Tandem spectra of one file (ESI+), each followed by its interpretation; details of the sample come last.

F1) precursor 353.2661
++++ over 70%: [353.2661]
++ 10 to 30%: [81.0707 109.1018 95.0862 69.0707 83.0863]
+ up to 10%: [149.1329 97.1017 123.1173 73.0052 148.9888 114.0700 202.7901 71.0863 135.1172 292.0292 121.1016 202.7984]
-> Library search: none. No formula scored well. Low-mass fragments fit 123.1173 C9H15+, 121.1016 C9H13+, 109.1018 C8H13+, 97.1017 C7H13+, 95.0862 C7H11+, 83.0863 C6H11+, 81.0707 C6H9+, 71.0863 C5H11+, 69.0707 C5H9+. It comes off at 48.5 min.

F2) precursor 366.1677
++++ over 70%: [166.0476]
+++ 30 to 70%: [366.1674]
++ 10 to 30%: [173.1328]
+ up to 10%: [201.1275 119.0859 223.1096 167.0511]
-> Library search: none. No formula scored well. Low-mass fragments fit 173.1328 C13H17+, 119.0859 C9H11+. It comes off at 48.5 min.

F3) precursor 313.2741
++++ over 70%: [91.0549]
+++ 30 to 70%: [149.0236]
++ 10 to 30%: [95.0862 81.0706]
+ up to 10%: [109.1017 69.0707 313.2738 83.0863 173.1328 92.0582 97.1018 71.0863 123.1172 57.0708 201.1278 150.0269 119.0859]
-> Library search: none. No formula scored well. Low-mass fragments fit 123.1172 C9H15+, 109.1017 C8H13+, 97.1018 C7H13+, 95.0862 C7H11+, 91.0549 C7H7+, 83.0863 C6H11+, 81.0706 C6H9+, 71.0863 C5H11+, 69.0707 C5H9+. Often a marker: 91.0549 (benzyl or tropylium); isomers are possible. It comes off at 48.4 min.

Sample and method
Species: Aspergillus aculeatus
Acquired on: Q Exactive
Study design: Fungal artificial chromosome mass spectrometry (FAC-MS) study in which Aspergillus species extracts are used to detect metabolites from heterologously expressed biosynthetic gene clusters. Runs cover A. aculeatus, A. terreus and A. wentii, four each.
Project: FAC-MS A terreus
Keywords: FAC-MS
